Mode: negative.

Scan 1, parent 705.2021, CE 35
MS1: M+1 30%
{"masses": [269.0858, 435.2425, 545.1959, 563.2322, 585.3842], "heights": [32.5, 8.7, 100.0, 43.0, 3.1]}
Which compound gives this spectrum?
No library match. Ranked ion formulas (unconfirmed): C27H38N4O16P- (94% of fragment height). Eluted at 50.4 min.

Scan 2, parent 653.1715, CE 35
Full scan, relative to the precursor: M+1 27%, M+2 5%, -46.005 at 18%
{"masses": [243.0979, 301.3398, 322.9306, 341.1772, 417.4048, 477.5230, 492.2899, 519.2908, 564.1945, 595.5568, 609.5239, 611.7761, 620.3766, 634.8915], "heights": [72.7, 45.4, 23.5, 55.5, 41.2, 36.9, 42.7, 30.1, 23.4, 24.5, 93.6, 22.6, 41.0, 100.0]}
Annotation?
Tentative composition C29H33O17-. This scan alone may not settle the call. Some main peaks are unassigned, so the spectrum may be mixed. Eluted at 50.0 min.

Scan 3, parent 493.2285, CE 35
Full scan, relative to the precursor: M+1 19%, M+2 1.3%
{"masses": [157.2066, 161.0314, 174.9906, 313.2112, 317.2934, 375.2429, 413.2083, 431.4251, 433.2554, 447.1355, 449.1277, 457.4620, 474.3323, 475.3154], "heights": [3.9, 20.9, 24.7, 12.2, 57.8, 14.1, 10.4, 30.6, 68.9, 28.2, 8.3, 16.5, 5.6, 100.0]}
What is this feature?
Tentative composition C22H37O12-. This scan alone may not settle the call. Some main peaks are unassigned, so the spectrum may be mixed. Eluted at 50.5 min.

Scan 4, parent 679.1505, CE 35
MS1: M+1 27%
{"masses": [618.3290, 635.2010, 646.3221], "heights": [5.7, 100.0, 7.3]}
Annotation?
Ion formula C30H31O18-; adduct and structure open. This scan alone may not settle the call. Some main peaks are unassigned, so the spectrum may be mixed. Eluted at 49.2 min.

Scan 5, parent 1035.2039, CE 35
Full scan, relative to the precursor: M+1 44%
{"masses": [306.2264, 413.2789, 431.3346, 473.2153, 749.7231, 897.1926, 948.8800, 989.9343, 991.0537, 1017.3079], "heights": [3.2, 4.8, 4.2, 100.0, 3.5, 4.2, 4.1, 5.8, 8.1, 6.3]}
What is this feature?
Tentative composition C48H43O26-. This scan alone may not settle the call. Eluted at 50.1 min.

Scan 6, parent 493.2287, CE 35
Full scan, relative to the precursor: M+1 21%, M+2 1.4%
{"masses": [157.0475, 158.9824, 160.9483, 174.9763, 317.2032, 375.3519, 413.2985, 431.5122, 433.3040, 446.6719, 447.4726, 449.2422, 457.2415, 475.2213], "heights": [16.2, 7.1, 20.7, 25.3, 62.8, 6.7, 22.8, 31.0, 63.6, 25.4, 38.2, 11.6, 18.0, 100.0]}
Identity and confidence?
Tentative composition C22H37O12-. This scan alone may not settle the call. Some main peaks are unassigned, so the spectrum may be mixed. Eluted at 50.5 min.

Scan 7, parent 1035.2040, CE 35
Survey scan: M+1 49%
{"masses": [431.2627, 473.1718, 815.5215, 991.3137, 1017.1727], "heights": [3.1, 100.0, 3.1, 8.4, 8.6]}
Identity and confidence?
Tentative composition C48H43O26-. This scan alone may not settle the call. Eluted at 50.2 min.

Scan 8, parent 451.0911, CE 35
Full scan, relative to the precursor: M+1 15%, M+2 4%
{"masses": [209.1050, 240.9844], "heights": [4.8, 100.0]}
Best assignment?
Reads as inorganic or metal-containing ion. Eluted at 50.5 min.

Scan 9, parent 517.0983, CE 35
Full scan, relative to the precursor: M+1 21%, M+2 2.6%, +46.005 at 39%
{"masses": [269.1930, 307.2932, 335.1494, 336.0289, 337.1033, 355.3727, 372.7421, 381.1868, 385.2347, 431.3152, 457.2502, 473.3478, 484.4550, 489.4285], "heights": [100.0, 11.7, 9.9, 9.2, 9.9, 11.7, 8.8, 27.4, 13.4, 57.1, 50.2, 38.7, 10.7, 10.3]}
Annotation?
Tentative composition C24H21O13-. This ion alone may not settle the call. Some main peaks are unassigned, so the spectrum may be mixed. Eluted at 50.1 min.

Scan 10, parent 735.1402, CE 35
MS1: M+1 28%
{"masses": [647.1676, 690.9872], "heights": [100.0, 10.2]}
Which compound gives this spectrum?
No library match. Ranked ion formulas (unconfirmed): C25H36O23P- (58% of fragment height). Eluted at 50.0 min.

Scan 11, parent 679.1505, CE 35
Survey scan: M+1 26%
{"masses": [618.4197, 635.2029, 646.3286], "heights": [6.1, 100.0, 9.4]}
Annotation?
Ion formula C30H31O18-; adduct and structure open. This scan alone may not settle the call. Some main peaks are unassigned, so the spectrum may be mixed. Eluted at 49.1 min.

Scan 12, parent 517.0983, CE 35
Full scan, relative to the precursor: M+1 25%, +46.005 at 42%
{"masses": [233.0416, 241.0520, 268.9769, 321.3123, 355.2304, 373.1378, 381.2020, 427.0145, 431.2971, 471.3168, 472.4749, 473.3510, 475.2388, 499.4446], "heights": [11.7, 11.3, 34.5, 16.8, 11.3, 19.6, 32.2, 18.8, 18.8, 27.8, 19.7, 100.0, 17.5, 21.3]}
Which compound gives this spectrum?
Tentative composition C24H21O13-. This ion alone may not settle the call. Some main peaks are unassigned, so the spectrum may be mixed. Eluted at 50.0 min.

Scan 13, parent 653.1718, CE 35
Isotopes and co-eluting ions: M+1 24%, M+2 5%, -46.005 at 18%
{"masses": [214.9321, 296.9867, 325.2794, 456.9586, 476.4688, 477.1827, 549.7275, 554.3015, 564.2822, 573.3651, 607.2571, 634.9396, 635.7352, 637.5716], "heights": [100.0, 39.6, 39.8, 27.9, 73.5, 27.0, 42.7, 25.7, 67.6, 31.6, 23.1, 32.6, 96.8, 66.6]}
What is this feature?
Tentative composition C29H33O17-. This scan alone may not settle the call. Some main peaks are unassigned, so the spectrum may be mixed. Eluted at 49.9 min.

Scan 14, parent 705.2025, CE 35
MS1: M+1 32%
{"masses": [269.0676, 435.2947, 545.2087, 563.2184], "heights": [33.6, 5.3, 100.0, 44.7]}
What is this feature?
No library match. Ranked ion formulas (unconfirmed): C25H43N2O17P2- (88% of fragment height). Eluted at 50.3 min.

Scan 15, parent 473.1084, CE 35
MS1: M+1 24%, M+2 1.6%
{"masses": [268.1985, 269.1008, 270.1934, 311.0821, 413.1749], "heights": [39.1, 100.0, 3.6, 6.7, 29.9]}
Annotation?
Ion formula C23H21O11-; adduct and structure open. This scan alone may not settle the call. Eluted at 50.5 min.

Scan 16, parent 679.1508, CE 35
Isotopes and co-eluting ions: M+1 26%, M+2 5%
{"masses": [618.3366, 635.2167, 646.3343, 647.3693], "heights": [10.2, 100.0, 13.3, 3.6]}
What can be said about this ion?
Ion formula C30H31O18-; adduct and structure open. This scan alone may not settle the call. Some main peaks are unassigned, so the spectrum may be mixed. Eluted at 49.2 min.

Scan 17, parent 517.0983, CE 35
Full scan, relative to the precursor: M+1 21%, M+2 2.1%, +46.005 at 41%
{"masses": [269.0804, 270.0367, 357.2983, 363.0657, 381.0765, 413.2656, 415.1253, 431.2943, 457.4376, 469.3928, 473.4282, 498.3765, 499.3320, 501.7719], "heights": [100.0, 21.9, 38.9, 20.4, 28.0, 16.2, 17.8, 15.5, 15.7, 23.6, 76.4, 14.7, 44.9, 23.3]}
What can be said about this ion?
Tentative composition C24H21O13-. This ion alone may not settle the call. Some main peaks are unassigned, so the spectrum may be mixed. Eluted at 50.2 min.

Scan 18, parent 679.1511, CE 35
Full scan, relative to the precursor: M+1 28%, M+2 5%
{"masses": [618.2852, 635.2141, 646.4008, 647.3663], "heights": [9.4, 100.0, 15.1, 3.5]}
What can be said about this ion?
Ion formula C30H31O18-; adduct and structure open. This scan alone may not settle the call. Some main peaks are unassigned, so the spectrum may be mixed. Eluted at 49.2 min.

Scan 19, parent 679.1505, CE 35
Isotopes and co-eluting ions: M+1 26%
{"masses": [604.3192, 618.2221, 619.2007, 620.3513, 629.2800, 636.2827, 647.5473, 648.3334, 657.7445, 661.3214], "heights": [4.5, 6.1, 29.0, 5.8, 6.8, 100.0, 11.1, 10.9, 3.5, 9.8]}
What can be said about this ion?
Ion formula C30H31O18-; adduct and structure open. This scan alone may not settle the call. Some main peaks are unassigned, so the spectrum may be mixed. Eluted at 49.2 min.

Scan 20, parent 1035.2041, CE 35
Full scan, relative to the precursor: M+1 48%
{"masses": [413.1606, 431.2698, 473.1801, 773.5911, 990.7443, 991.3759, 1017.2415], "heights": [4.0, 5.4, 100.0, 3.8, 11.1, 5.6, 3.2], "label": ["C23H25O7-", "", "C25H29O9-", "", "", "", ""]}
Best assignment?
Tentative composition C48H43O26-. Eluted at 50.1 min.

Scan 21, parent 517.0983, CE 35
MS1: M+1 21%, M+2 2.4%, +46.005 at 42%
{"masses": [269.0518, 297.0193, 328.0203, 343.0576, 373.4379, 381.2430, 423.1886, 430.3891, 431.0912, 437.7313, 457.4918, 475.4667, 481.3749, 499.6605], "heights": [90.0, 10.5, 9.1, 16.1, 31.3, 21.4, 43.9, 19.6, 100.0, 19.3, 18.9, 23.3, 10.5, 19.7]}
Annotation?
Tentative composition C24H21O13-. This ion alone may not settle the call. Some main peaks are unassigned, so the spectrum may be mixed. Eluted at 50.2 min.

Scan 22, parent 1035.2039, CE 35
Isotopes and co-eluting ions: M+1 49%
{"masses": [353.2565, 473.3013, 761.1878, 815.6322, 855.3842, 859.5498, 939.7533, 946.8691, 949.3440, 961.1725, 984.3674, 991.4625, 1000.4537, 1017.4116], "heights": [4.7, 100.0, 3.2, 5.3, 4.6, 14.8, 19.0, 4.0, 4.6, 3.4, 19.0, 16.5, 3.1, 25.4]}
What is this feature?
Tentative composition C48H43O26-. This scan alone may not settle the call. Some main peaks are unassigned, so the spectrum may be mixed. Eluted at 50.3 min.

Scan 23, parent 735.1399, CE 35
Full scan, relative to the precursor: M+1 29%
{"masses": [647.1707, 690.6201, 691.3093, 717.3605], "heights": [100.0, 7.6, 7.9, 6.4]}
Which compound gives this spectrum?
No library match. Ranked ion formulas (unconfirmed): C25H36O23P- (39% of fragment height). Eluted at 50.4 min.

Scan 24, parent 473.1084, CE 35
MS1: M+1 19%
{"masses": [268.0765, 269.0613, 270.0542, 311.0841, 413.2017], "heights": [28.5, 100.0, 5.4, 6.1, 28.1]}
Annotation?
Ion formula C23H21O11-; adduct and structure open. This scan alone may not settle the call. Some main peaks are unassigned, so the spectrum may be mixed. Eluted at 50.5 min.

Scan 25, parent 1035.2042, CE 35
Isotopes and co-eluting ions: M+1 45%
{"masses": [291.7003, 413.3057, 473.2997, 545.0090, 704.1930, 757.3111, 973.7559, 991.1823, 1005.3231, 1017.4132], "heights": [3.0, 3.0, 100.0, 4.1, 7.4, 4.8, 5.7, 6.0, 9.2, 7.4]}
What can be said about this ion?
Tentative composition C48H43O26-. This scan alone may not settle the call. Some main peaks are unassigned, so the spectrum may be mixed. Eluted at 50.2 min.

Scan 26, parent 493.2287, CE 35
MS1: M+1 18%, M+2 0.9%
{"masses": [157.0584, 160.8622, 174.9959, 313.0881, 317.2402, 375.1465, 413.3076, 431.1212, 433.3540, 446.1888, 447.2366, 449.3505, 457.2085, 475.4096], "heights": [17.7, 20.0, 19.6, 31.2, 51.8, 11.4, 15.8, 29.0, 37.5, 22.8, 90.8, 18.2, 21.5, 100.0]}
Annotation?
Tentative composition C22H37O12-. This scan alone may not settle the call. Some main peaks are unassigned, so the spectrum may be mixed. Eluted at 50.5 min.

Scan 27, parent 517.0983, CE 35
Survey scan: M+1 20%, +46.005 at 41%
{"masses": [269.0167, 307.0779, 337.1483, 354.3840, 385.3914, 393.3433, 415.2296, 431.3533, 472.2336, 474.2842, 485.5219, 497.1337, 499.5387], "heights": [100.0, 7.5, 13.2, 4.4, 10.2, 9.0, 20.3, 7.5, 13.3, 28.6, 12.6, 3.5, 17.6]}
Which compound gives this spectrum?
Tentative composition C24H21O13-. This ion alone may not settle the call. Some main peaks are unassigned, so the spectrum may be mixed. Eluted at 50.1 min.

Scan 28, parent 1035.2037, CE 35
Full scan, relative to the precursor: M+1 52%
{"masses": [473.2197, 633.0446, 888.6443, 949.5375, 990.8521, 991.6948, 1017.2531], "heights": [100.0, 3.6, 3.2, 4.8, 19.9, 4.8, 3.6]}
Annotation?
Tentative composition C48H43O26-. Eluted at 50.1 min.

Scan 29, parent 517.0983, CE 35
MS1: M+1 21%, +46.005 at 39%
{"masses": [160.9138, 251.2753, 269.0673, 322.9680, 336.4122, 373.3879, 431.3340, 432.0695, 471.3639, 473.4418, 475.4188, 487.5391, 489.3378, 499.2305], "heights": [7.0, 8.0, 100.0, 5.8, 3.9, 18.0, 37.9, 25.2, 4.5, 35.7, 17.2, 4.8, 5.2, 15.7], "label": ["", "", "C12H13O7-", "", "", "", "", "C20H16O11-•", "", "", "", "", "", ""]}
Identity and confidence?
Tentative composition C24H21O13-. This ion alone may not settle the call. Eluted at 50.0 min.

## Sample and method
Listed for the study as a whole: Petroselinum crispum, blank sample
Acquired on: LTQ-FT (Thermo Fisher Scientific)
Run details: treatment: cultivation shelf grown; tissue: root; cultivar: Paramount
Data set: LC-MS analysis of parsley
